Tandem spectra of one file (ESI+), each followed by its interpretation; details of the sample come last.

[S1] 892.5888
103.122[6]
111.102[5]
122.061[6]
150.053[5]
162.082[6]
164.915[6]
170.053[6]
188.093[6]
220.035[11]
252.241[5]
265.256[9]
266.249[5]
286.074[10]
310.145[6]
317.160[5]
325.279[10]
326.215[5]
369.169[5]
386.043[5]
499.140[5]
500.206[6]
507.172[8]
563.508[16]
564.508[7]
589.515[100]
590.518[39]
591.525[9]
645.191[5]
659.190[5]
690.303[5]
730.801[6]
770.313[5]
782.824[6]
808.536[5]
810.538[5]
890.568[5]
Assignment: Best ion formula, uncertain: C46H87NO13P+. This scan alone may not settle the call. tR 18.9 min.
Fragment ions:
- 808.536 = C41H79NO12P+ (C5H8O lost)
- 564.508 = C32H71NO4P+
- 563.508 = C36H67O4+
- 317.160 = C15H25O7+
- 266.249 = C17H32NO+
- 220.035 = C7H11NO5P+
- 188.093 = C8H14NO4+
- 150.053 = C8H8NO2+

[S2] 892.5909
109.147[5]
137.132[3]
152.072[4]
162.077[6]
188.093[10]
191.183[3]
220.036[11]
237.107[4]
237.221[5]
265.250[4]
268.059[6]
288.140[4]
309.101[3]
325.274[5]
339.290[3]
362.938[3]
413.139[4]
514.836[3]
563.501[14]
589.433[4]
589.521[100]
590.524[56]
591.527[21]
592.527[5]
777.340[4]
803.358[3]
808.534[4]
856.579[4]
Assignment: Best ion formula, uncertain: C46H87NO13P+. tR 19.1 min.
Fragment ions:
- 808.534 = C41H79NO12P+ (C5H8O lost)
- 590.524 = C34H73NO4P+
- 589.521 = C38H69O4+
- 325.274 = C20H37O3+
- 237.221 = C16H29O+
- 220.036 = C7H11NO5P+
- 188.093 = C8H14NO4+
- 162.077 = C6H12NO4+
- 152.072 = C8H10NO2+

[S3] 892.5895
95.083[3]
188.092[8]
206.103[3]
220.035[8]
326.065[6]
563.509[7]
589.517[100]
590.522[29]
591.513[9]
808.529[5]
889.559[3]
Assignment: Probably PI 37:3, C46H83O13P, as [M+NH4]+. tR 19.2 min.
Fragment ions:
- 808.529 = C41H79NO12P+ (C5H8O lost)
- 563.509 = C36H67O4+
- 188.092 = C8H14NO4+

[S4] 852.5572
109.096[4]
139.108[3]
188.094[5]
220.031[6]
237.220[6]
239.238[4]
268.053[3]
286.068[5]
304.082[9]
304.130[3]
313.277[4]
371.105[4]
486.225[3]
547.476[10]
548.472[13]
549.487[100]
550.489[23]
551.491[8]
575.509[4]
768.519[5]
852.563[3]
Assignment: Tentatively the lipid PI 34:2 (C43H79O13P, [M+NH4]+). tR 19.3 min.
Fragment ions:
- 852.563 = C43H83NO13P+ (precursor)
- 549.487 = C35H65O4+
- 547.476 = C35H63O4+
- 239.238 = C16H31O+
- 237.220 = C16H29O+
- 188.094 = C8H14NO4+

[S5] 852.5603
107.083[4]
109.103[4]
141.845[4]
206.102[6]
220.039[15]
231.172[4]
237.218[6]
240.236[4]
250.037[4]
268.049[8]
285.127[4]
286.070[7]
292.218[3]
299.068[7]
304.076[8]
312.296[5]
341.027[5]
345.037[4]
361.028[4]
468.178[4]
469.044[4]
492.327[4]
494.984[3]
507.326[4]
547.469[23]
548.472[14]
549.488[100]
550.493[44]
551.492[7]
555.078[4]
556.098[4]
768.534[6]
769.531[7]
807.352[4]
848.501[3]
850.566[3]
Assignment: Best ion formula, uncertain: C43H83NO13P+. tR 19.6 min.
Fragment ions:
- 549.488 = C35H65O4+
- 206.102 = C8H16NO5+

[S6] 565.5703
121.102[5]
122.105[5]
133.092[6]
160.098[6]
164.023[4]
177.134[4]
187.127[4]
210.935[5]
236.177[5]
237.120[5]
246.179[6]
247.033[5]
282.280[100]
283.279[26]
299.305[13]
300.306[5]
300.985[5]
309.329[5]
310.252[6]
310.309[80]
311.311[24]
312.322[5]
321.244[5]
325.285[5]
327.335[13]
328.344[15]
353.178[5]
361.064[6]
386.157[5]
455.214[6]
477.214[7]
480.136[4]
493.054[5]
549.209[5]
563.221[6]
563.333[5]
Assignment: Tentatively N-[2-(hexadecanoylamino)ethyl]octadecanamide, CCCCCCCCCCCCCCCCCC(=O)NCCNC(=O)CCCCCCCCCCCCCCC or a related isomer (C36H72N2O2, [M+H]+). This scan alone may not settle the call. tR 19.7 min.
Fragment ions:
- 327.335 = C20H43N2O+
- 325.285 = C19H37N2O2+
- 310.309 = C20H40NO+
- 309.329 = C20H41N2+
- 299.305 = C18H39N2O+
- 282.280 = C18H36NO+
- 121.102 = C9H13+
Chance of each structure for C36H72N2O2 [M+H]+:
- N-[2-(hexadecanoylamino)ethyl]octadecanamide, CCCCCCCCCCCCCCCCCC(=O)NCCNC(=O)CCCCCCCCCCCCCCC: 0.68
- other: 0.32

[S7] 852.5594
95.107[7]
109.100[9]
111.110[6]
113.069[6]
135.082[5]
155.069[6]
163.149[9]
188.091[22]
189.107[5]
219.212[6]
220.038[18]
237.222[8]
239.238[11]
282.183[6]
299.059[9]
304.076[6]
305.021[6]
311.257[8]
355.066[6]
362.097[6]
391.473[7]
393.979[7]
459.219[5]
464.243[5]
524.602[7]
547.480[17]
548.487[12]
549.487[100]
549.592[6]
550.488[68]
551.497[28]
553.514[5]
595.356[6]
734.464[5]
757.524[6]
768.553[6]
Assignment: Best ion formula, uncertain: C43H83NO13P+. tR 19.7 min.
Fragment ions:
- 757.524 = C38H78O12P+ (C5H5NO lost)
- 549.592 = C38H77O+
- 549.487 = C35H65O4+
- 311.257 = C19H35O3+
- 239.238 = C16H31O+
- 237.222 = C16H29O+
- 219.212 = C16H27+
- 188.091 = C8H14NO4+
- 163.149 = C12H19+
- 155.069 = C8H11O3+
- 135.082 = C9H11O+
- 109.100 = C8H13+

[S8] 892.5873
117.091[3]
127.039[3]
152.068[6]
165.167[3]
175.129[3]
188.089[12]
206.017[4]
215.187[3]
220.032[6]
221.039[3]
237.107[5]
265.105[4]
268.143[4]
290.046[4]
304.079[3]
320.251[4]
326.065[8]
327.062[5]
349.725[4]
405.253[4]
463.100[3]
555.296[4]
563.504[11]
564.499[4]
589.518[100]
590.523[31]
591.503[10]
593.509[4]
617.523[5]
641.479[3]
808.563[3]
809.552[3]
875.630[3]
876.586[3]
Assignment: Tentatively the lipid PI 37:3 (C46H83O13P, [M+NH4]+). This scan alone may not settle the call. tR 19.7 min.
Fragment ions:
- 591.503 = C37H67O5+
- 589.518 = C38H69O4+
- 563.504 = C36H67O4+

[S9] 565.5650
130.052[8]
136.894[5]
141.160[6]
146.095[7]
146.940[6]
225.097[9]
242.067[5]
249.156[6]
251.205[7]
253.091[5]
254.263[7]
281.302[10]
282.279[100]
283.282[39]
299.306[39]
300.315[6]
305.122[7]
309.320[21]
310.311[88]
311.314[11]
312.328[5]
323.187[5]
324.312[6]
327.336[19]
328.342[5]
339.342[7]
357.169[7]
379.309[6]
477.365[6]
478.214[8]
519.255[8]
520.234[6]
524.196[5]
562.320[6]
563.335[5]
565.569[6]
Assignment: Tentatively N-[2-(hexadecanoylamino)ethyl]octadecanamide, CCCCCCCCCCCCCCCCCC(=O)NCCNC(=O)CCCCCCCCCCCCCCC or a related isomer (C36H72N2O2, [M+H]+). This scan alone may not settle the call. tR 19.7 min.
Fragment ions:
- 565.569 = C36H73N2O2+ (precursor)
- 327.336 = C20H43N2O+
- 312.328 = C20H42NO+
- 310.311 = C20H40NO+
- 299.306 = C18H39N2O+
- 282.279 = C18H36NO+
- 146.095 = C10H12N+
Chance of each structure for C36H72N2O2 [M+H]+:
- N-[2-(hexadecanoylamino)ethyl]octadecanamide, CCCCCCCCCCCCCCCCCC(=O)NCCNC(=O)CCCCCCCCCCCCCCC: 0.68
- other: 0.32

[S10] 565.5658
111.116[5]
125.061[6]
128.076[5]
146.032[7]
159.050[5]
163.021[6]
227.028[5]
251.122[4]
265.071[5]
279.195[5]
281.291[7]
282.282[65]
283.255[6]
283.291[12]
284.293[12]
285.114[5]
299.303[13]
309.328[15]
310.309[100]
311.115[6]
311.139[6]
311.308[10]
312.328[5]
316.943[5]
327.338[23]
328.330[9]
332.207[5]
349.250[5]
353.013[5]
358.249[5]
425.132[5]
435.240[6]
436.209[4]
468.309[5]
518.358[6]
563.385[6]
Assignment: Tentatively N-[2-(hexadecanoylamino)ethyl]octadecanamide, CCCCCCCCCCCCCCCCCC(=O)NCCNC(=O)CCCCCCCCCCCCCCC or a related isomer (C36H72N2O2, [M+H]+). This scan alone may not settle the call. tR 19.8 min.
Fragment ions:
- 327.338 = C20H43N2O+
- 312.328 = C20H42NO+
- 311.308 = C19H39N2O+
- 310.309 = C20H40NO+
- 309.328 = C20H41N2+
- 299.303 = C18H39N2O+
- 284.293 = C18H38NO+
- 282.282 = C18H36NO+
- 125.061 = C7H9O2+
- 111.116 = C8H15+
Chance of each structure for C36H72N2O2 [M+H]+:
- N-[2-(hexadecanoylamino)ethyl]octadecanamide, CCCCCCCCCCCCCCCCCC(=O)NCCNC(=O)CCCCCCCCCCCCCCC: 0.69
- other: 0.31

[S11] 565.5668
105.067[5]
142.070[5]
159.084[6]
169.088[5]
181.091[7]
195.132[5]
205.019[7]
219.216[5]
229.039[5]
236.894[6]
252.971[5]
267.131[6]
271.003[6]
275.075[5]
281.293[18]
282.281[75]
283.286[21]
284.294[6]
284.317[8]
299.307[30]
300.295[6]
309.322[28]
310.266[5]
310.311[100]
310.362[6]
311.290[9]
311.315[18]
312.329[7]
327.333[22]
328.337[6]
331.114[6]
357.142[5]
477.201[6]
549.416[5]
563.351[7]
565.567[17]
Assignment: Tentatively N-[2-(hexadecanoylamino)ethyl]octadecanamide, CCCCCCCCCCCCCCCCCC(=O)NCCNC(=O)CCCCCCCCCCCCCCC or a related isomer (C36H72N2O2, [M+H]+). tR 19.8 min.
Fragment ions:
- 565.567 = C36H73N2O2+ (precursor)
- 327.333 = C20H43N2O+
- 312.329 = C20H42NO+
- 310.311 = C20H40NO+
- 299.307 = C18H39N2O+
- 284.294 = C18H38NO+
- 282.281 = C18H36NO+
- 281.293 = C18H37N2+
- 105.067 = C3H9N2O2+
Chance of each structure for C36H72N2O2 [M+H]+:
- N-[2-(hexadecanoylamino)ethyl]octadecanamide, CCCCCCCCCCCCCCCCCC(=O)NCCNC(=O)CCCCCCCCCCCCCCC: 0.41
- other: 0.59

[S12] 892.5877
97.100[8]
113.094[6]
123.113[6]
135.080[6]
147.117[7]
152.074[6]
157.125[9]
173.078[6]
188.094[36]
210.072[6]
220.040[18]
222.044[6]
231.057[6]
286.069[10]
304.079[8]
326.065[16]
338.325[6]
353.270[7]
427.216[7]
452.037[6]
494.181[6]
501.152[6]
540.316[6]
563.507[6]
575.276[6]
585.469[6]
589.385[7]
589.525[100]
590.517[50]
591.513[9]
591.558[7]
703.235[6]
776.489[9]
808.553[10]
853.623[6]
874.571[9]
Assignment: Best ion formula, uncertain: C46H87NO13P+. This scan alone may not settle the call. tR 19.9 min.
Fragment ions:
- 874.571 = C46H85NO12P+ (H2O lost)
- 776.489 = C43H71NO9P+
- 590.517 = C37H68NO4+
- 563.507 = C36H67O4+
- 540.316 = C28H46NO9+
- 353.270 = C21H37O4+
- 147.117 = C11H15+
- 135.080 = C9H11O+
- 97.100 = C7H13+

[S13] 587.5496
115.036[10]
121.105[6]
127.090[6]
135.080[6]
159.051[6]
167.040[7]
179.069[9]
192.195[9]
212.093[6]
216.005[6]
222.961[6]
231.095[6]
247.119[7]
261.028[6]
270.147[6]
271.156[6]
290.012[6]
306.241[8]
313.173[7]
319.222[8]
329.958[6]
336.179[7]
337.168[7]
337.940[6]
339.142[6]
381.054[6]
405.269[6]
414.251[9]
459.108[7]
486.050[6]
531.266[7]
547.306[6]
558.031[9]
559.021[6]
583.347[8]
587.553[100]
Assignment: Ion formula C36H72N2NaO2+; adduct and structure open. This ion alone may not settle the call. tR 19.9 min.

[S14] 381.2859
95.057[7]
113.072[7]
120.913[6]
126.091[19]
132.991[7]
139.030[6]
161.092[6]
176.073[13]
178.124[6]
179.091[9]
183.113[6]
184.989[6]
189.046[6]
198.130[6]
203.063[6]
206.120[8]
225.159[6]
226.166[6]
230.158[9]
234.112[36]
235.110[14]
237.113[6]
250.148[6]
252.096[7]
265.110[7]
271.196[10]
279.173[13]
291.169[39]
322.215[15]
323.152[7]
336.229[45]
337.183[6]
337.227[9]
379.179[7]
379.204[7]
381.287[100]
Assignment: Best ion formula, uncertain: C20H37N4O3+. This scan alone may not settle the call. tR 20.1 min.

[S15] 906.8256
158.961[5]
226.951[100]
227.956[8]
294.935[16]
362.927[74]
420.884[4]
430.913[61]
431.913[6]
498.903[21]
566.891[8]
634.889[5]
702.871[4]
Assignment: Probably not a sample metabolite as such: salt cluster ion, C13H13O26Na14+. tR 20.3 min.

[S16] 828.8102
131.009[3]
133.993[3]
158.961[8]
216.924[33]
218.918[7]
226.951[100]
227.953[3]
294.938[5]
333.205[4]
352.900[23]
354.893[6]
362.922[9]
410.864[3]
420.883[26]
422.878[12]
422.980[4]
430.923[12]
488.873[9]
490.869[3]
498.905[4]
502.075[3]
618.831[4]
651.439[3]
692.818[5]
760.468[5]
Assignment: Probably not a sample metabolite as such: salt cluster ion, C11H11O22ClNa13+. tR 20.3 min.

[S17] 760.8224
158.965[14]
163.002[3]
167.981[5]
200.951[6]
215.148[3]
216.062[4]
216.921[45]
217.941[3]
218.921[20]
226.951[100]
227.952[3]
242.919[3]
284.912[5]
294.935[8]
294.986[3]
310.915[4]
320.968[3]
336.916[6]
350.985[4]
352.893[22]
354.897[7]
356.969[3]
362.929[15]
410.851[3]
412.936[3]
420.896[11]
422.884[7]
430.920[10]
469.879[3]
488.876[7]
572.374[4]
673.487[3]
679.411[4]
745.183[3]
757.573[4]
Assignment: Probably not a sample metabolite as such: salt cluster ion, C10H10O20ClNa12+. tR 20.3 min.

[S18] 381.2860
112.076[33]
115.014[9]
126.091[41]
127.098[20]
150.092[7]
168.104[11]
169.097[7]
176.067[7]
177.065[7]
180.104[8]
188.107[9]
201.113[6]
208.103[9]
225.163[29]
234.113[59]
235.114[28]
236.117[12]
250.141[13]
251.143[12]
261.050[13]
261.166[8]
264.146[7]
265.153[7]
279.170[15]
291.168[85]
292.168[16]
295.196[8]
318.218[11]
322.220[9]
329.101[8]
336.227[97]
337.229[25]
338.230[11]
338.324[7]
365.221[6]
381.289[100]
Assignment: Likely formula C20H36N4O3 ([M+H]+, ion C20H37N4O3+). tR 20.4 min.
Fragment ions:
- 381.289 = C20H37N4O3+ (precursor)
- 336.227 = C18H30N3O3+ (C2H7N lost)
- 318.218 = C18H28N3O2+ (C2H9NO lost)
- 279.170 = C15H23N2O3+
- 265.153 = C14H21N2O3+
- 250.141 = C14H20NO3+
- 225.163 = C17H21+
- 201.113 = C11H13N4+
- 188.107 = C12H14NO+
- 180.104 = C10H14NO2+
- 177.065 = C9H9N2O2+
- 169.097 = C8H13N2O2+
- 168.104 = C9H14NO2+
- 150.092 = C9H12NO+
- 127.098 = C5H11N4+
- 126.091 = C7H12NO+
- 115.014 = C3H3N2O3+
- 112.076 = C6H10NO+

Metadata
Study organism: Colostethus panamansis
Instrument: maXis
Study design: Bacterial isolates cultured from the skin of Panamanian rocket frogs were extracted and profiled by LC-MS/MS to map metabolites onto a 3D frog model. Isolates come from dorsal and ventral body regions of four frogs. Controls include an R2A medium blank and pure compounds.
This injection: setting: dorsal skin; extract: ethyl acetate; medium: R2A broth
Study: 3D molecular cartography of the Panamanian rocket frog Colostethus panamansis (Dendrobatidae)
